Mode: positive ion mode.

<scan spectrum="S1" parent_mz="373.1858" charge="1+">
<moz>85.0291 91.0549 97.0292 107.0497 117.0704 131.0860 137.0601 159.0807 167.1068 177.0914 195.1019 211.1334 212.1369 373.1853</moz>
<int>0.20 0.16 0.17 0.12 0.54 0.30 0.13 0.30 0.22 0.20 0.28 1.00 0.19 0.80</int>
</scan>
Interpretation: Likely formula C18H28O8 ([M+H]+, ion C18H29O8+). Retention time: 9.8 min.
Peak assignments: 373.1853: C18H29O8+ precursor | 211.1334: C12H19O3+ | 195.1019: C11H15O3+ | 177.0914: C11H13O2+ | 167.1068: C10H15O2+ | 159.0807: C11H11O+ | 137.0601: C8H9O2+ | 131.0860: C10H11+ | 117.0704: C9H9+ | 107.0497: C7H7O+ | 97.0292: C5H5O2+ | 91.0549: C7H7+ | 85.0291: C4H5O2+

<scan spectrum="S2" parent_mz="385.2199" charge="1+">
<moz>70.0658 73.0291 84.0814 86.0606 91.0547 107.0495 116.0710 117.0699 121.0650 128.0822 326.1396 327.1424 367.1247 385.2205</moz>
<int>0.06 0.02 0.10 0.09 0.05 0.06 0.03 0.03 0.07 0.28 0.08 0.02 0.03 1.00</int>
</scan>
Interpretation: Small ions: 128.0822 C5H10N3O+, 121.0650 C8H9O+, 116.0710 C5H10NO2+, 107.0495 C7H7O+, 91.0547 C7H7+, 86.0606 C4H8NO+, 84.0814 C5H10N+, 73.0291 C3H5O2+, 70.0658 C4H8N+. Possible markers: 91.0547 (benzyl or tropylium), 84.0814 (lysine or pipecolate immonium), 70.0658 (proline immonium). Candidate ion formulas, none certain: C16H29N6O5+ (79% of fragment height). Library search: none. Retention time: 9.8 min.

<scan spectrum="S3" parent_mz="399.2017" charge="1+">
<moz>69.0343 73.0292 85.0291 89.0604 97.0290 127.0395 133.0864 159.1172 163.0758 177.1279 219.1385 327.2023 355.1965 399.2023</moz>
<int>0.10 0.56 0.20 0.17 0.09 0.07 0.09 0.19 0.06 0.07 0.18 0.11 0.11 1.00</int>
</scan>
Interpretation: Likely formula C20H30O8 ([M+H]+, ion C20H31O8+). Retention time: 9.8 min.
Peak assignments: 399.2023: C20H31O8+ precursor | 219.1385: C14H19O2+ | 177.1279: C12H17O+ | 163.0758: C10H11O2+ | 159.1172: C12H15+ | 133.0864: C6H13O3+ | 127.0395: C6H7O3+ | 97.0290: C5H5O2+ | 89.0604: C4H9O2+ | 85.0291: C4H5O2+ | 73.0292: C3H5O2+ | 69.0343: C4H5O+

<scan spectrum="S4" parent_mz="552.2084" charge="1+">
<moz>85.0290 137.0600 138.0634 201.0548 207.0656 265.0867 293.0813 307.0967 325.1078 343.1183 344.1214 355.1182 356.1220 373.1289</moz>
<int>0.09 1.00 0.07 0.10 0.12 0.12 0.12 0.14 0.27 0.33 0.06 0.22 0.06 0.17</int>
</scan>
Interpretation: [M+NH4]+ of C26H30O12; a weak lead is Aegineoside, COc1cc(C2Oc3c(OC)cc(C=CC(=O)O)cc3C2CO)ccc1OC1OC(CO)C(O)C(O)C1O or something close to it. Retention time: 9.8 min.
Peak assignments: 373.1289: C20H21O7+ | 355.1182: C20H19O6+ | 343.1183: C19H19O6+ | 325.1078: C19H17O5+ | 293.0813: C18H13O4+ | 265.0867: C17H13O3+ | 207.0656: C11H11O4+ | 201.0548: C12H9O3+ | 137.0600: C8H9O2+ | 85.0290: C4H5O2+

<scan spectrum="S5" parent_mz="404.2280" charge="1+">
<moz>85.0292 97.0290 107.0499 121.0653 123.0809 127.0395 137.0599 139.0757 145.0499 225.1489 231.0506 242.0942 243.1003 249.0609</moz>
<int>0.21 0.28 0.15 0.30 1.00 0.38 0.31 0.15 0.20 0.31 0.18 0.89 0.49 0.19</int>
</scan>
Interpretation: Small ions: 145.0499 C6H9O4+, 127.0395 C6H7O3+, 123.0809 C8H11O+, 121.0653 C8H9O+, 107.0499 C7H7O+, 97.0290 C5H5O2+, 85.0292 C4H5O2+. No formula scored well. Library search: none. Retention time: 9.9 min.

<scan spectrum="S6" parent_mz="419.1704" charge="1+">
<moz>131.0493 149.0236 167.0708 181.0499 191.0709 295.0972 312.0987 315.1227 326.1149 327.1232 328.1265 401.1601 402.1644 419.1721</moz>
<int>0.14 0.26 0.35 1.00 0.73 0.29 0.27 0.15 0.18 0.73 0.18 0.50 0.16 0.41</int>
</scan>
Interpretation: Precursor loses H2O to 401.1601. Small ions: 149.0236 C8H5O3+, 131.0493 C9H7O+. Possible markers: 149.0236 (phthalate). No formula scored well. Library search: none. Retention time: 9.7 min.

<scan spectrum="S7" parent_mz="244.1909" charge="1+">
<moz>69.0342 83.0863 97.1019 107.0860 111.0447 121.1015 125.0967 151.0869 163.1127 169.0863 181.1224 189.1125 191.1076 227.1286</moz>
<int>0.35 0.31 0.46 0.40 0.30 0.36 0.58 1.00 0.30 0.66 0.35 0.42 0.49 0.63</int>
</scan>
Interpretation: Best ion formula, uncertain: C13H26NO3+. This ion alone may not settle the call. Retention time: 9.8 min.
Peak assignments: 181.1224: C11H17O2+ loss of C2H9NO | 163.1127: C11H15O+ loss of C2H11NO2 | 125.0967: C8H13O+ | 121.1015: C9H13+ | 111.0447: C6H7O2+ | 107.0860: C8H11+ | 97.1019: C7H13+ | 83.0863: C6H11+ | 69.0342: C4H5O+

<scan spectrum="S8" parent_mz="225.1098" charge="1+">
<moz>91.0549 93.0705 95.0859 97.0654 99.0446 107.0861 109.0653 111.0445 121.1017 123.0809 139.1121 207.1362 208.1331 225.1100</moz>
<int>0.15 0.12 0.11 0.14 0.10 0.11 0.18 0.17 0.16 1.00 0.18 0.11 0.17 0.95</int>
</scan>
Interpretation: Best ion formula, uncertain: C10H18NaO4+. This spectrum alone may not be enough to confirm it. Retention time: 9.9 min.
Peak assignments: 225.1100: C10H18NaO4+ precursor | 139.1121: C9H15O+ loss of CH3NaO3 | 123.0809: C8H11O+ | 121.1017: C9H13+ | 111.0445: C6H7O2+ | 109.0653: C7H9O+ | 107.0861: C8H11+ | 99.0446: C5H7O2+ | 97.0654: C6H9O+ | 95.0859: C7H11+ | 93.0705: C7H9+ | 91.0549: C7H7+

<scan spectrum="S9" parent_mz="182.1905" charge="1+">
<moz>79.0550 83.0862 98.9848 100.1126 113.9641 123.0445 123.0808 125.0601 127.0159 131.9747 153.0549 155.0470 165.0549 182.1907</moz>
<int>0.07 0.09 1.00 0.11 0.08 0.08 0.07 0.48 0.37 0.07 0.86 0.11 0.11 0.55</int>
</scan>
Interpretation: The ion is C12H24N+. Much of the strong signal is not assigned to this ion. Retention time: 9.8 min.

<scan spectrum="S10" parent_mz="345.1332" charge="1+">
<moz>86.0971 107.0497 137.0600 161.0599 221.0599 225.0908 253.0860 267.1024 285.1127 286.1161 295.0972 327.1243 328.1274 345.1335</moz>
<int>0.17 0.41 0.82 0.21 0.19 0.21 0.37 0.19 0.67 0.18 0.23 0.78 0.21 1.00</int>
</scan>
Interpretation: Precursor loses H2O to 327.1243, C2H4O2 to 285.1127. Small ions: 107.0497 C7H7O+, 86.0971 C5H12N+. Possible markers: 86.0971 (leucine or isoleucine immonium). No formula scored well. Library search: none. Retention time: 9.8 min.

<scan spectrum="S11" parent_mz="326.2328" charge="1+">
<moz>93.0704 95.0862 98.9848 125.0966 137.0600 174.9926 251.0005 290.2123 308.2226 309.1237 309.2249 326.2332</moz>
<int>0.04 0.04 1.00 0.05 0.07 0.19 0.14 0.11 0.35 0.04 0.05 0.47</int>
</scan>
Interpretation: Likely formula C18H31NO4 ([M+H]+, ion C18H32NO4+). Much of the strong signal is not assigned to this ion. Retention time: 9.7 min.

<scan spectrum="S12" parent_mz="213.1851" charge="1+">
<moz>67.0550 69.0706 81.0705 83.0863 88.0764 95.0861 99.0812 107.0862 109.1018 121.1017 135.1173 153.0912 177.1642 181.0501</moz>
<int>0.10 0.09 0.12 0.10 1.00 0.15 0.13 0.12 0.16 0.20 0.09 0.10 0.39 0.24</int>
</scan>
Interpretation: The ion is C13H25O2+. This scan alone may not settle the call. Retention time: 9.9 min.

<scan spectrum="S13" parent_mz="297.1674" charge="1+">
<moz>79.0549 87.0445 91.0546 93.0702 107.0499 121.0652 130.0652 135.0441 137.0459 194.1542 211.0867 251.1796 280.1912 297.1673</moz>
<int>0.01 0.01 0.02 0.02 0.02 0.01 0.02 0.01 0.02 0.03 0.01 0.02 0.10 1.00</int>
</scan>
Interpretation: The ion is C14H26NaO5+. This ion alone may not settle the call. Retention time: 9.8 min.

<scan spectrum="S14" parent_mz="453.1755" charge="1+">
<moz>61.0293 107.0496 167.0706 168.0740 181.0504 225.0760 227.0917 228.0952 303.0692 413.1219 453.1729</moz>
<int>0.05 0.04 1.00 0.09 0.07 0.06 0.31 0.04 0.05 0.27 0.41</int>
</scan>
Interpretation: Best ion formula, uncertain: C22H29O10+. This ion alone may not settle the call. Retention time: 9.7 min.
Peak assignments: 453.1729: C22H29O10+ precursor | 227.0917: C11H15O5+ | 225.0760: C11H13O5+ | 181.0504: C9H9O4+ | 167.0706: C9H11O3+ | 107.0496: C7H7O+ | 61.0293: C2H5O2+

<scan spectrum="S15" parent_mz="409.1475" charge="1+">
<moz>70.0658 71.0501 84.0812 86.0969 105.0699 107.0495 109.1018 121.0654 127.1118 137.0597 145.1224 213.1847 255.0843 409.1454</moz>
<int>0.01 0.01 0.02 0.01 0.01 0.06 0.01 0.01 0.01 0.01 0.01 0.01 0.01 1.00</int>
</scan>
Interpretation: Small ions: 127.1118 C8H15O+, 121.0654 C8H9O+, 109.1018 C8H13+, 107.0495 C7H7O+, 105.0699 C8H9+, 86.0969 C5H12N+, 84.0812 C5H10N+, 70.0658 C4H8N+. Possible markers: 86.0969 (leucine or isoleucine immonium), 84.0812 (lysine or pipecolate immonium), 70.0658 (proline immonium). No formula scored well. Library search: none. Retention time: 9.9 min.

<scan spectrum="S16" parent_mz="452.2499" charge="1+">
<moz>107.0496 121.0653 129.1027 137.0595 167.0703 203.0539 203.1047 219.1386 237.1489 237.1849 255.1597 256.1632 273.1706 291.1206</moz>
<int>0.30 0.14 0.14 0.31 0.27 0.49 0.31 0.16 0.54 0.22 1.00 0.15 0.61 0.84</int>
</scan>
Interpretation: Likely formula C20H34O10 ([M+NH4]+, ion C20H38NO10+). Retention time: 9.9 min.
Peak assignments: 273.1706: C14H25O5+ | 255.1597: C14H23O4+ | 237.1489: C14H21O3+ | 219.1386: C14H19O2+ | 167.0703: C9H11O3+ | 137.0595: C8H9O2+ | 121.0653: C8H9O+ | 107.0496: C7H7O+

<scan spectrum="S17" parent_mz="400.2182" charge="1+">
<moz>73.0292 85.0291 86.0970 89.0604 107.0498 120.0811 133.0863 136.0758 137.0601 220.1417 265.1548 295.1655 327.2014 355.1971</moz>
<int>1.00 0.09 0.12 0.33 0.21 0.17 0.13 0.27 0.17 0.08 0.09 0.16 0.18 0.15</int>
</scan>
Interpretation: Precursor loses CH3NO to 355.1971. Candidate ion formulas, none certain: C16H34NO10+ (78% of fragment height). Under C16H34NO10+: fragment formulas: 355.1971 C15H31O9+, 137.0601 C8H9O2+, 133.0863 C6H13O3+, 107.0498 C7H7O+, 89.0604 C4H9O2+, 85.0291 C4H5O2+, 73.0292 C3H5O2+. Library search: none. Retention time: 9.8 min.

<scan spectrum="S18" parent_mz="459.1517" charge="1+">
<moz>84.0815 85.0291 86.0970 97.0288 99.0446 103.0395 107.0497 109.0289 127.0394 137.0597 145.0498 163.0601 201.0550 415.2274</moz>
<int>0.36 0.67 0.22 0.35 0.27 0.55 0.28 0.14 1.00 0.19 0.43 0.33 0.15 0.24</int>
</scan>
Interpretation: Small ions: 127.0394 C6H7O3+, 109.0289 C6H5O2+, 107.0497 C7H7O+, 103.0395 C4H7O3+, 99.0446 C5H7O2+, 97.0288 C5H5O2+, 86.0970 C5H12N+, 85.0291 C4H5O2+, 84.0815 C5H10N+. Possible markers: 86.0970 (leucine or isoleucine immonium), 84.0815 (lysine or pipecolate immonium). Candidate ion formulas, none certain: C21H23N4O8+ (79% of fragment height). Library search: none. Retention time: 9.7 min.

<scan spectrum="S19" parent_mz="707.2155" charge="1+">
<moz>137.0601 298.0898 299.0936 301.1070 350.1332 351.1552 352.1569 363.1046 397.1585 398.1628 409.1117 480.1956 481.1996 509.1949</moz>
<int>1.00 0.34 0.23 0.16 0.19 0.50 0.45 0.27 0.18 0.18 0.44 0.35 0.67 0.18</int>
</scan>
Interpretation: Likely formula C31H40O17 ([M+Na]+, ion C31H40NaO17+). This scan alone may not settle the call. Retention time: 9.9 min.
Peak assignments: 409.1117: C17H22NaO10+ | 299.0936: C17H15O5+ | 137.0601: C8H9O2+

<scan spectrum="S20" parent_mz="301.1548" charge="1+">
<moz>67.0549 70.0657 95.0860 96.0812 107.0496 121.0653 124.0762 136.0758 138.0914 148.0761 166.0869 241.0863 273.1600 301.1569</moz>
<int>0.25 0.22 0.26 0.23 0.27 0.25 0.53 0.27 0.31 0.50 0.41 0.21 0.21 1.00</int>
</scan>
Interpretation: Likely formula C17H20N2O3 ([M+H]+, ion C17H21N2O3+). This scan alone may not settle the call. Retention time: 9.8 min.
Peak assignments: 301.1569: C17H21N2O3+ precursor | 273.1600: C16H21N2O2+ loss of CO | 241.0863: C15H13O3+ loss of C2H8N2 | 166.0869: C9H12NO2+ | 148.0761: C9H10NO+ | 138.0914: C8H12NO+ | 136.0758: C8H10NO+ | 124.0762: C7H10NO+ | 121.0653: C8H9O+ | 107.0496: C7H7O+ | 96.0812: C6H10N+ | 95.0860: C7H11+ | 70.0657: C4H8N+ | 67.0549: C5H7+

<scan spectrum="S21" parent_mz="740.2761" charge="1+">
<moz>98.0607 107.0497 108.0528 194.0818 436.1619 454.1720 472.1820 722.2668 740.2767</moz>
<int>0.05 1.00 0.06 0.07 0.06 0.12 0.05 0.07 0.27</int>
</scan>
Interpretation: Best ion formula, uncertain: C34H46NO17+. Retention time: 9.7 min.
Peak assignments: 740.2767: C34H46NO17+ precursor | 722.2668: C34H44NO16+ loss of H2O | 472.1820: C21H30NO11+ | 454.1720: C21H28NO10+ | 436.1619: C21H26NO9+ | 194.0818: C10H12NO3+ | 107.0497: C7H7O+ | 98.0607: C5H8NO+

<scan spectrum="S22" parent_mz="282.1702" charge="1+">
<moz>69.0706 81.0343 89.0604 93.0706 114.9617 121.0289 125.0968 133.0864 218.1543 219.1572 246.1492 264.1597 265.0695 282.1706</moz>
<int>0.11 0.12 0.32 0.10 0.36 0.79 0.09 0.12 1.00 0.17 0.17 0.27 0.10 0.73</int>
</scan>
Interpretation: Likely formula C15H23NO4 ([M+H]+, ion C15H24NO4+). Retention time: 9.8 min.
Peak assignments: 282.1706: C15H24NO4+ precursor | 264.1597: C15H22NO3+ loss of H2O | 246.1492: C15H20NO2+ loss of 2 H2O | 218.1543: C14H20NO+ loss of CH2O2 + H2O | 125.0968: C8H13O+ | 121.0289: C7H5O2+ | 93.0706: C7H9+ | 81.0343: C5H5O+ | 69.0706: C5H9+
Structure candidates for C15H23NO4 [M+H]+, most likely first: Cycloheximide, CC1CC(C)C(=O)C(C(O)CC2CC(=O)NC(=O)C2)C1 0.06 | Myxofacycline C, CC(C)CCCCC(=O)c1cc(CCCC(=O)O)no1 0.04 | not listed 0.90

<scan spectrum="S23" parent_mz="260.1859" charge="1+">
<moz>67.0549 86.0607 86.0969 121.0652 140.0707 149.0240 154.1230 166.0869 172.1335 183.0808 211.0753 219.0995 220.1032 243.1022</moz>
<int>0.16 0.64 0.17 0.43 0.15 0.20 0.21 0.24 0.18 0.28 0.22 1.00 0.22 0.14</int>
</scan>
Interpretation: Best ion formula, uncertain: C13H26NO4+. Retention time: 9.8 min.

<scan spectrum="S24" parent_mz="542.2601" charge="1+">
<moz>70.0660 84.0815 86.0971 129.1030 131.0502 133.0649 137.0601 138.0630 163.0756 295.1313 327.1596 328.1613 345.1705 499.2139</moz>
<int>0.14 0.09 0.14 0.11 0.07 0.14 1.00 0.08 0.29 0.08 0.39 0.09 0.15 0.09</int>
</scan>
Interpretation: [M+NH4]+ of C26H36O11; a weak lead is Secoisolariciresinol monoglucoside, COc1cc(CC(CO)C(COC2OC(CO)C(O)C(O)C2O)Cc2ccc(O)c(OC)c2)ccc1O or something close to it. Retention time: 9.9 min.
Peak assignments: 345.1705: C20H25O5+ | 163.0756: C10H11O2+ | 137.0601: C8H9O2+ | 133.0649: C9H9O+ | 131.0502: C9H7O+
Structure candidates for C26H36O11 [M+NH4]+, most likely first: Secoisolariciresinol monoglucoside, COc1cc(CC(CO)C(COC2OC(CO)C(O)C(O)C2O)Cc2ccc(O)c(OC)c2)ccc1O 0.41 | COc1cc(CC(CO)C(CO)Cc2ccc(OC3OC(CO)C(O)C(O)C3O)c(OC)c2)ccc1O 0.07 | not listed 0.52

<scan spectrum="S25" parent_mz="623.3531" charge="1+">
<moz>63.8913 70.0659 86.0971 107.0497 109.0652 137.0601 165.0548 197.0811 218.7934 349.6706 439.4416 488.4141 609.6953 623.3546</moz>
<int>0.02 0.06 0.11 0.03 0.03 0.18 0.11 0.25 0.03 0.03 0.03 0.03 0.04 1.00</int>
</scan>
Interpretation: Likely formula C28H52N6O7 ([M+K]+, ion C28H52KN6O7+). This ion alone may not settle the call. Retention time: 9.7 min.
Peak assignments: 623.3546: C28H52KN6O7+ precursor | 137.0601: C8H9O2+ | 109.0652: C7H9O+ | 107.0497: C7H7O+ | 86.0971: C5H12N+ | 70.0659: C4H8N+

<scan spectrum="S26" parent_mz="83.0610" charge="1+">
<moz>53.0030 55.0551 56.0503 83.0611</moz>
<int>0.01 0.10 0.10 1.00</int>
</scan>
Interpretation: Likely formula C4H6N2 ([M+H]+, ion C4H7N2+). Retention time: 9.9 min.
Peak assignments: 83.0611: C4H7N2+ precursor | 56.0503: C3H6N+ loss of HCN
Structure candidates for C4H6N2 [M+H]+, most likely first: Fomepizole, Cc1cn[nH]c1 0.12 | 4-methylimidazole, Cc1cnc[nH]1 0.06 | 1-Methylimidazole, Cn1ccnc1 0.05 | 2-Methylimidazole, Cc1ncc[nH]1 0.04 | not listed 0.73

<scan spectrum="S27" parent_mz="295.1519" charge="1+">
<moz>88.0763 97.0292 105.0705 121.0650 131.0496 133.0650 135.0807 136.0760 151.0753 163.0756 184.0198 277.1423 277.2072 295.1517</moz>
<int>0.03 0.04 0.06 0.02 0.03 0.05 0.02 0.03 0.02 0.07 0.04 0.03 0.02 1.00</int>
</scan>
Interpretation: Best ion formula, uncertain: C14H24NaO5+. This ion alone may not settle the call. Retention time: 9.9 min.
Peak assignments: 295.1517: C14H24NaO5+ precursor | 277.1423: C14H22NaO4+ loss of H2O | 151.0753: C9H11O2+ | 135.0807: C9H11O+ | 133.0650: C9H9O+ | 131.0496: C9H7O+ | 121.0650: C8H9O+ | 105.0705: C8H9+ | 97.0292: C5H5O2+

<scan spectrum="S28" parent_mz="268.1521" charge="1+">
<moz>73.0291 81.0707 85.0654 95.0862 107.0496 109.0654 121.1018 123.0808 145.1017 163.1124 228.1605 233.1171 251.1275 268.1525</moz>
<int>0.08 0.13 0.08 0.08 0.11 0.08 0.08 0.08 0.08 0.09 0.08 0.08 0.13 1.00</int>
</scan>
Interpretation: Best ion formula, uncertain: C12H23NNaO4+. This ion alone may not settle the call. Retention time: 9.9 min.
Peak assignments: 268.1525: C12H23NNaO4+ precursor | 228.1605: C12H22NO3+ loss of HNaO | 163.1124: C11H15O+ | 145.1017: C11H13+ | 123.0808: C8H11O+ | 121.1018: C9H13+ | 109.0654: C7H9O+ | 107.0496: C7H7O+ | 95.0862: C7H11+ | 85.0654: C5H9O+ | 81.0707: C6H9+ | 73.0291: C3H5O2+

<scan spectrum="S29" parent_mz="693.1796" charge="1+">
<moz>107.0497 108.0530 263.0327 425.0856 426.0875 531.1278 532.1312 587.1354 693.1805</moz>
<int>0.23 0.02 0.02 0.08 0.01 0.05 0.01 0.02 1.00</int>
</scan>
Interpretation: Precursor loses C6H10O5 to 531.1278. Small ions: 107.0497 C7H7O+. No formula scored well. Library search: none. Retention time: 9.7 min.

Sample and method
Source: Cyrtopodium glutiniferum
Acquired on: Q Exactive Plus
Preparation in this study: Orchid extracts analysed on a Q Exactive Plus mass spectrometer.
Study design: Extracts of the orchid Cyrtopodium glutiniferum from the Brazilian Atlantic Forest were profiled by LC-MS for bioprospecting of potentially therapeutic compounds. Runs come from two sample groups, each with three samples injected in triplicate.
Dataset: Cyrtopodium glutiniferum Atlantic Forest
